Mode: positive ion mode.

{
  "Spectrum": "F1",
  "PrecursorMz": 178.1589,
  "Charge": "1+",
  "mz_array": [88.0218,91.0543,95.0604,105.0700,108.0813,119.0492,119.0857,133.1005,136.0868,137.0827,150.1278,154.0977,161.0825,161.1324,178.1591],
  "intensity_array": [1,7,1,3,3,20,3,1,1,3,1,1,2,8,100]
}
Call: Likely formula C12H19N ([M+H]+, ion C12H20N+). Estimated probability 0.92. Elutes at 13.1 min.
Peak assignments: 178.1591 C12H20N+ precursor; 161.1324 C12H17+ loss of NH3; 150.1278 C10H16N+ loss of C2H4; 119.0857 C9H11+ loss of C3H9N; 108.0813 C7H10N+ loss of C5H10; 105.0700 C8H9+ loss of C4H11N; 91.0543 C7H7+ loss of C5H13N

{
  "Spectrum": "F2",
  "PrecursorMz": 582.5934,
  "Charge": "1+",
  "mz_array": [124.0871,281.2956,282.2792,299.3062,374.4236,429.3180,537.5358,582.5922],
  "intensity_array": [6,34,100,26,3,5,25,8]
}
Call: Tentatively N-[2-(hexadecanoylamino)ethyl]octadecanamide, CCCCCCCCCCCCCCCCCC(=O)NCCNC(=O)CCCCCCCCCCCCCCC or a related isomer (C36H72N2O2, [M+NH4]+). Estimated probability 0.50. Elutes at 13.1 min.
Peak assignments: 582.5922 C36H76N3O2+ precursor; 537.5358 C34H69N2O2+ loss of C2H7N; 299.3062 C18H39N2O+; 282.2792 C18H36NO+; 281.2956 C18H37N2+; 124.0871 C6H10N3+
Chance of each structure for C36H72N2O2 [M+NH4]+: N-[2-(hexadecanoylamino)ethyl]octadecanamide, CCCCCCCCCCCCCCCCCC(=O)NCCNC(=O)CCCCCCCCCCCCCCC (38%); something else (62%)

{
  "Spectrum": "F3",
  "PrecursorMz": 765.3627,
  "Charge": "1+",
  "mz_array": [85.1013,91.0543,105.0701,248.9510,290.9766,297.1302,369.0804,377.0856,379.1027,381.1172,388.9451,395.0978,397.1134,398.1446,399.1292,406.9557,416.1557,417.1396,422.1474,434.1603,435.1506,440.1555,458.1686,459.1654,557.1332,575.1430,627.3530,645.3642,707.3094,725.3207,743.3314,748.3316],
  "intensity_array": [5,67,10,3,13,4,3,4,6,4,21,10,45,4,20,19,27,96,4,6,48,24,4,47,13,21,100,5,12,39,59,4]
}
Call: Small ions: 105.0701 C8H9+, 91.0543 C7H7+. Possible markers: 91.0543 (benzyl or tropylium). Elutes at 13.1 min.

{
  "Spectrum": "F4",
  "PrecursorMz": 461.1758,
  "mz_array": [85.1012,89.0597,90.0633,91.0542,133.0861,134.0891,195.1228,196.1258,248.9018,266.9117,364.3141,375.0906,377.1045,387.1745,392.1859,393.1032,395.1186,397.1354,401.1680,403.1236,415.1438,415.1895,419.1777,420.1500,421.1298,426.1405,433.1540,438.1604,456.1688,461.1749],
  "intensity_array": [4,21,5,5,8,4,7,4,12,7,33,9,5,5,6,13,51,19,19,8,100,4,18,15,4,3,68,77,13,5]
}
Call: Small ions: 133.0861 C6H13O3+, 91.0542 C7H7+, 89.0597 C4H9O2+. Possible markers: 89.0597 (polyethylene glycol unit). Elutes at 13.2 min.

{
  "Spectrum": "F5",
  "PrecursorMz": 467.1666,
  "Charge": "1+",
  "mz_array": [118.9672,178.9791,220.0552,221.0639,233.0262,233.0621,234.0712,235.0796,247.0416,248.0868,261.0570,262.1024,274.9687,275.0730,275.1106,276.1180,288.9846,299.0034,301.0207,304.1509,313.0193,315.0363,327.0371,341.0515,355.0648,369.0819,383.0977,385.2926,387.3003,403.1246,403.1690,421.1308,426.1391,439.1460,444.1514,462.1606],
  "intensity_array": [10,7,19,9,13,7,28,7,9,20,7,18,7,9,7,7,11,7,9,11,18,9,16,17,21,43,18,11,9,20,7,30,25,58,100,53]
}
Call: Reads as metal adduct ion. Estimated probability 0.59. Elutes at 13.2 min.

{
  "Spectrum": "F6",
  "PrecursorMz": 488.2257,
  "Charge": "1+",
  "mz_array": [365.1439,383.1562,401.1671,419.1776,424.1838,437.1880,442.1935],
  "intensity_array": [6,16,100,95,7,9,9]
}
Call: Ion formula probably C21H39KNO9+. Another ion of the same compound would help confirm this. Some main peaks are unassigned, so the spectrum may be mixed. Elutes at 13.2 min.

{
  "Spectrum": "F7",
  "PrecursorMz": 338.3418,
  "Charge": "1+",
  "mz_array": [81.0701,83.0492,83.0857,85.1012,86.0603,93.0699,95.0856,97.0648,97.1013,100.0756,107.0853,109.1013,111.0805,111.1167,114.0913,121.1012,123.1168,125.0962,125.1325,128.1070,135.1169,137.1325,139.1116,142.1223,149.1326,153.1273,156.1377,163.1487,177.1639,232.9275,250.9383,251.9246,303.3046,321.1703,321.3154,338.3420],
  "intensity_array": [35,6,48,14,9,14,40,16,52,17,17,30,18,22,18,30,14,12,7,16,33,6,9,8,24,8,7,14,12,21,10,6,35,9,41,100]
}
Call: Likely formula C22H43NO ([M+H]+, ion C22H44NO+). Likely class: Fatty Acyls. Estimated probability 0.97. Elutes at 13.2 min.
Peak assignments: 338.3420 C22H44NO+ precursor; 321.3154 C22H41O+ loss of NH3; 303.3046 C22H39+ loss of H2O + NH3; 177.1639 C13H21+; 163.1487 C12H19+; 156.1377 C9H18NO+; 153.1273 C10H17O+; 149.1326 C11H17+; 142.1223 C8H16NO+; 139.1116 C9H15O+; 137.1325 C10H17+; 135.1169 C10H15+; 128.1070 C7H14NO+; 125.1325 C9H17+; 125.0962 C8H13O+; 123.1168 C9H15+; 121.1012 C9H13+; 114.0913 C6H12NO+; 111.1167 C8H15+; 111.0805 C7H11O+; 109.1013 C8H13+; 107.0853 C8H11+; 100.0756 C5H10NO+; 97.1013 C7H13+; 97.0648 C6H9O+; 95.0856 C7H11+; 93.0699 C7H9+; 86.0603 C4H8NO+; 85.1012 C6H13+; 83.0857 C6H11+; 83.0492 C5H7O+; 81.0701 C6H9+

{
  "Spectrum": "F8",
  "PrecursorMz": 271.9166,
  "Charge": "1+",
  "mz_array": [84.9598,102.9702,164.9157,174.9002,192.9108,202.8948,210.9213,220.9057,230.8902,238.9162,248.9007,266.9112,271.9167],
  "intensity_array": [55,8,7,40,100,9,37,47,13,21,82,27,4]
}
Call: Reads as inorganic or metal-containing ion. Estimated probability 0.80. Elutes at 13.2 min.

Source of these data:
Source given for the study: environmental samples
Mass spectrometer: Q Exactive
Study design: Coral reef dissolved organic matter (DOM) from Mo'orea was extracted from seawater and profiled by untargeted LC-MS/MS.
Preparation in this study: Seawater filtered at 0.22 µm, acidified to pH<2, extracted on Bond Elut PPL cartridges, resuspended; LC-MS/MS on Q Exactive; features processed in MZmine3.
Method: Q Exactive LC-MS/MS, PPL extract
Setting: coral reef, Mo'orea
Material: seawater DOM (PPL extract)
Data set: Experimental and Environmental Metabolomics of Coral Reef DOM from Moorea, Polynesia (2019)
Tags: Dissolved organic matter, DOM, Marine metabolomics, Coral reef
